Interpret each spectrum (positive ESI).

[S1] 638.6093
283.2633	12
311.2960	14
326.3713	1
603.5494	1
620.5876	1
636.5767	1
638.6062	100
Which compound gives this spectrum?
Best ion formula, uncertain: C40H80NO4+. This scan alone may not settle the call. Elutes at 434 s.

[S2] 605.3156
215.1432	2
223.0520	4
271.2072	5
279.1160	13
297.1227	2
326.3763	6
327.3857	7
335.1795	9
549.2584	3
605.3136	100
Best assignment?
Ion formula C33H51O6P2+; adduct and structure open. This scan alone may not settle the call. Elutes at 439 s.

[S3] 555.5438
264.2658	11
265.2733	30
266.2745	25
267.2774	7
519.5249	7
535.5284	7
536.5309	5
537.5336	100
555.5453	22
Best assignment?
Losses from the precursor: H2O to 537.5336. Ranked ion formulas (unconfirmed): C34H71N2O3+, score 0.84. The first would be C34H70N2O3 as [M+H]+. Under C34H71N2O3+: assigned ions: 537.5336 C34H69N2O2+, 519.5249 C34H67N2O+. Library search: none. Elutes at 429 s.

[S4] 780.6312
294.3158	4	C20H40N+
307.3004	5	C21H39O+
389.3052	100	C25H41O3+
390.2771	5
391.3214	9	C25H43O3+
392.2930	59
417.3371	10	C27H45O3+
512.3152	10
639.5712	50
762.5801	6
Identity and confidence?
Probably HexCer 38:0;O2, C44H87NO8, as [M+Na]+. Another ion of the same compound would help confirm this. (p = 0.79). Elutes at 456 s.

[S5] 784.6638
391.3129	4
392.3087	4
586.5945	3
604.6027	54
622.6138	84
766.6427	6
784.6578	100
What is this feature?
Losses from the precursor: C6H10O5 to 622.6138, C6H12O6 to 604.6027. Formula: undetermined. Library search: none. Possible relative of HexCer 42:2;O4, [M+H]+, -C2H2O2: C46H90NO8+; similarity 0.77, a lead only. Elutes at 458 s.

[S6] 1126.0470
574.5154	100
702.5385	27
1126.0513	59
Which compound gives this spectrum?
Best ion formula, uncertain: C70H138N2NaO6+. Another ion of the same compound would help confirm this. Some main peaks are unassigned, so the spectrum may be mixed. Elutes at 430 s.

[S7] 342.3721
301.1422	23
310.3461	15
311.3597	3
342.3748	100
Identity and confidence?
Best ion formula, uncertain: C22H48NO+. This scan alone may not settle the call. Elutes at 449 s.

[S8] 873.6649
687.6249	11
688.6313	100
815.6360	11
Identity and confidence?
Best ion formula, uncertain: C46H95N2NaO9P+. Another ion of the same compound would help confirm this. (p = 0.59). Elutes at 448 s.

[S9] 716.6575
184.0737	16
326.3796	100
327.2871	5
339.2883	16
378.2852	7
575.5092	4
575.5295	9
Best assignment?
Ranked ion formulas (unconfirmed): C46H86NO4+, score 0.20. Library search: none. Elutes at 434 s.

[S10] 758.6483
184.0725	4
284.2953	5	C18H38NO+
578.5878	63	C38H76NO2+
596.5982	100	C38H78NO3+
758.6488	62	precursor
What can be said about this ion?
Probably HexCer 38:0;O2, C44H87NO8, as [M+H]+. (p = 0.85). Elutes at 455 s.

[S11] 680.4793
439.2018	12	C26H32O4P+
495.2640	24	C30H40O4P+
551.3262	36	C34H48O4P+
607.3885	60	C38H56O4P+
663.4508	100	C42H64O4P+
664.5417	14
664.9371	11
665.3304	41
665.5264	12
665.7470	36
Annotation?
[M+NH4]+ of C42H63O4P; best candidate, uncertain: Tris(2,4-di-tert-butylphenyl)phosphate, CC(C)(C)c1ccc(OP(=O)(Oc2ccc(C(C)(C)C)cc2C(C)(C)C)Oc2ccc(C(C)(C)C)cc2C(C)(C)C)c(C(C)(C)C)c1. (p = 0.58). Elutes at 454 s.
Ranked candidates for C42H63O4P [M+NH4]+: Tris(2,4-di-tert-butylphenyl)phosphate, CC(C)(C)c1ccc(OP(=O)(Oc2ccc(C(C)(C)C)cc2C(C)(C)C)Oc2ccc(C(C)(C)C)cc2C(C)(C)C)c(C(C)(C)C)c1, p=0.58; tris(3,5-ditert-butylphenyl) phosphate, CC(C)(C)c1cc(OP(=O)(Oc2cc(C(C)(C)C)cc(C(C)(C)C)c2)Oc2cc(C(C)(C)C)cc(C(C)(C)C)c2)cc(C(C)(C)C)c1, p=0.04; other, p=0.38

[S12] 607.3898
327.0793	7
383.1412	13	C22H24O4P+
439.2043	29	C26H32O4P+
495.2668	76	C30H40O4P+
551.3295	63	C34H48O4P+
607.3908	100	precursor
Best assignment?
Likely formula C38H55O4P ([M+H]+, ion C38H56O4P+). (p = 0.87). Elutes at 456 s.
Ranked candidates for C38H55O4P [M+H]+: CC(C)(C)c1ccc(OP(=O)(Oc2ccc(C(C)(C)C)cc2C(C)(C)C)Oc2ccc(C(C)(C)C)cc2C(C)(C)C)cc1 (in silico), p=0.16; (2-tert-butylphenyl) bis(2,4-ditert-butylphenyl) phosphate, CC(C)(C)c1ccc(OP(=O)(Oc2ccccc2C(C)(C)C)Oc2ccc(C(C)(C)C)cc2C(C)(C)C)c(C(C)(C)C)c1, p=0.04; other, p=0.80

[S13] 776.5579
385.2740	56	C25H37O3+
392.2924	29
508.2813	4	C27H43NO6P+
635.5414	17	C43H71O3+
776.5596	100	precursor
What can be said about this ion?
A weak lead: PE O-40:7, C45H78NO7P, [M+H]+. (p = 0.51). Elutes at 432 s.

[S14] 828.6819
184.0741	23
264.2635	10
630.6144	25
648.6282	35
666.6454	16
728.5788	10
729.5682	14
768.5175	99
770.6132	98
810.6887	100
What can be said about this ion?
Best ion formula, uncertain: C48H92NO9+. What was isolated is the M+2 isotope of that ion. Elutes at 433 s.

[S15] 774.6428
184.0733	6
576.5721	6	C38H74NO2+
594.5819	60	C38H76NO3+
612.5926	100	C38H78NO4+
774.6442	52	precursor
Which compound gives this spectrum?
Probably HexCer 38:0;O3, C44H87NO9, as [M+H]+. (p = 0.74). Elutes at 442 s.

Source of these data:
Species: Mus musculus
Study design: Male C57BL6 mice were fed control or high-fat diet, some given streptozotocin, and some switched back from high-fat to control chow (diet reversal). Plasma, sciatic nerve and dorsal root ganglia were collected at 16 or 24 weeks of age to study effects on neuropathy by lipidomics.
Treatment: high-fat diet, diet reversed to control
Time: 24 weeks of age
Strain: C57BL/6
Material: sciatic nerve
Project: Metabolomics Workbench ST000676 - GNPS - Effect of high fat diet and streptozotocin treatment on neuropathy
